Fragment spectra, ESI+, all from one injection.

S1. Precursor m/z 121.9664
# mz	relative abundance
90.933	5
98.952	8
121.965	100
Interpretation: Reads as inorganic or metal-containing ion. This scan alone may not settle the call. RT 10.1 min.

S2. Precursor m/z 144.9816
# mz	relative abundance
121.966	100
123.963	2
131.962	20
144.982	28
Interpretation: Reads as inorganic or metal-containing ion. RT 10.0 min.

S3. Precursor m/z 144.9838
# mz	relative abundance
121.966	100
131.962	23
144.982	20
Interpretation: Ion formula probably C5H2N2NaS+. This scan alone may not settle the call. Much of the strong signal is not assigned to this ion. RT 10.4 min.

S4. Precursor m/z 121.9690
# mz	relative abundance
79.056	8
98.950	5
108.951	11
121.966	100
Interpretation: Reads as inorganic or metal-containing ion. This scan alone may not settle the call. RT 10.3 min.

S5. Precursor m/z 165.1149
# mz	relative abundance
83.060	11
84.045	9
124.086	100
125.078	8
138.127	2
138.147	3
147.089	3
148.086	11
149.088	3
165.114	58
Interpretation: By mass alone: 83.060 C4H7N2+. Formula: undetermined. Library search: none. RT 10.0 min.

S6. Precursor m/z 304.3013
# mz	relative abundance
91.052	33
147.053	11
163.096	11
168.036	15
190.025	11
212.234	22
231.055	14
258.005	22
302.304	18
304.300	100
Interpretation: Ion formula probably C21H38N+. This scan alone may not settle the call. Much of the strong signal is not assigned to this ion. RT 10.0 min.

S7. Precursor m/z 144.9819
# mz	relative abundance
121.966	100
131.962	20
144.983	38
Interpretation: Reads as inorganic or metal-containing ion. RT 10.4 min.

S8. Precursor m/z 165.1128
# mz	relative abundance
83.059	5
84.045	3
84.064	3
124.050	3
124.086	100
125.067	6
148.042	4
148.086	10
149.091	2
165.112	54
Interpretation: Ion formula probably C8H13N4+. This scan alone may not settle the call. RT 10.0 min.
Fragment ions: 124.086: C6H10N3+ (loss of C2H3N) | 148.086: C8H10N3+ (loss of NH3) | 165.112: C8H13N4+ precursor

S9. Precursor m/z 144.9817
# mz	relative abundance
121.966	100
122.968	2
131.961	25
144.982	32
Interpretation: Reads as inorganic or metal-containing ion. RT 9.9 min.

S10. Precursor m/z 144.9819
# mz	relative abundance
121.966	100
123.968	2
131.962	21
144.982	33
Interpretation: Reads as inorganic or metal-containing ion. RT 10.4 min.

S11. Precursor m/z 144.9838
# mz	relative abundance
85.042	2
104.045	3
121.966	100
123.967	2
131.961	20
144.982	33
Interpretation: Ion formula probably C5H2N2NaS+. This scan alone may not settle the call. Much of the strong signal is not assigned to this ion. RT 9.9 min.

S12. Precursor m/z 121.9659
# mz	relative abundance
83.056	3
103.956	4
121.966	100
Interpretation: Reads as inorganic or metal-containing ion. This scan alone may not settle the call. RT 10.4 min.

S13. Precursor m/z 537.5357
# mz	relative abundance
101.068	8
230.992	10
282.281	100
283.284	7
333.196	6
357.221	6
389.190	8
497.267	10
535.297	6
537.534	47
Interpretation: The ion is C34H69N2O2+. This scan alone may not settle the call. RT 10.5 min.

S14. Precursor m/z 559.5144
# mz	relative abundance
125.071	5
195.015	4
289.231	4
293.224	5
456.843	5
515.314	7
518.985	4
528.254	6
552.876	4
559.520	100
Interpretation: Ion formula probably C34H68N2NaO2+. This ion alone may not settle the call. RT 10.5 min.

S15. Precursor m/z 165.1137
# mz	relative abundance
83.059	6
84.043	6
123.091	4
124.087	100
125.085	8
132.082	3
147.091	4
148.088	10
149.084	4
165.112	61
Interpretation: The ion is C8H13N4+. This scan alone may not settle the call. RT 9.9 min.
Fragment ions: 83.059: C4H7N2+ (loss of C4H6N2) | 123.091: C7H11N2+ (loss of CH2N2) | 124.087: C6H10N3+ (loss of C2H3N) | 165.112: C8H13N4+ precursor

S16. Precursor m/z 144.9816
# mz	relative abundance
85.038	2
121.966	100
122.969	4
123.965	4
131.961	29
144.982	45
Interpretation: Reads as inorganic or metal-containing ion. RT 10.0 min.

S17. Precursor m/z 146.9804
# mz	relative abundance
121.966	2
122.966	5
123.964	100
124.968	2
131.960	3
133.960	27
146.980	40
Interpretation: Reads as inorganic or metal-containing ion. RT 10.3 min.

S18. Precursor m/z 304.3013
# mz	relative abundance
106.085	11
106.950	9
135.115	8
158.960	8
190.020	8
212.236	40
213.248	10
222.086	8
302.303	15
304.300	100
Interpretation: The ion is C21H38N+. This scan alone may not settle the call. RT 9.9 min.

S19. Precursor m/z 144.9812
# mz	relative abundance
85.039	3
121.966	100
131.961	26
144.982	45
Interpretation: Reads as inorganic or metal-containing ion. RT 10.0 min.

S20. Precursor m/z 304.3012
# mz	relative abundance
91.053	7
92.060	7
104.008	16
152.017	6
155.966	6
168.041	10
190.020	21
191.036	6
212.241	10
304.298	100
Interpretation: Ion formula probably C21H38N+. This scan alone may not settle the call. RT 10.1 min.

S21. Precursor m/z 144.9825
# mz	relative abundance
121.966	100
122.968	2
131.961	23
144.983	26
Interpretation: Reads as inorganic or metal-containing ion. RT 10.0 min.

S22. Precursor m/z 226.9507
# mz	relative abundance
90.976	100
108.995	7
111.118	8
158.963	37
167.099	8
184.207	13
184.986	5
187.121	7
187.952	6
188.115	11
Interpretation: Probably not a sample metabolite as such: salt cluster ion, C3H3O6Na4+. RT 10.0 min.

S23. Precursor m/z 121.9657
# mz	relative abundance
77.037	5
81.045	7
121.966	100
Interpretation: Reads as inorganic or metal-containing ion. This scan alone may not settle the call. RT 10.0 min.

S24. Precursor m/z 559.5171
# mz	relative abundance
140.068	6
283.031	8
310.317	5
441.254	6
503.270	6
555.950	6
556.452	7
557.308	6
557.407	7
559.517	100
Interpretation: Ion formula probably C34H68N2NaO2+. This ion alone may not settle the call. RT 10.5 min.

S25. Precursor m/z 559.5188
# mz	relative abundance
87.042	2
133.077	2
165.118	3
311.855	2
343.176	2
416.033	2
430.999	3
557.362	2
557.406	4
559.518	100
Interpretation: Ion formula probably C34H68N2NaO2+. This ion alone may not settle the call. RT 10.5 min.

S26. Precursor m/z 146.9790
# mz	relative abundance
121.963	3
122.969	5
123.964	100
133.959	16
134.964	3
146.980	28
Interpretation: Reads as inorganic or metal-containing ion. RT 10.5 min.

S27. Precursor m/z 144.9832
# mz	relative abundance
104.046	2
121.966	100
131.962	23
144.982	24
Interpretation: Ion formula probably C5H2N2NaS+. This scan alone may not settle the call. Much of the strong signal is not assigned to this ion. RT 10.3 min.

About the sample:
Organism or sample type: Homo sapiens
MS platform: maXis
Study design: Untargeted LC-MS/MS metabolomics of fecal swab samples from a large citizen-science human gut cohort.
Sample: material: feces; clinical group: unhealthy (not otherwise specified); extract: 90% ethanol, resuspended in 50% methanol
Data set: AmericanGut3K dataset
Repository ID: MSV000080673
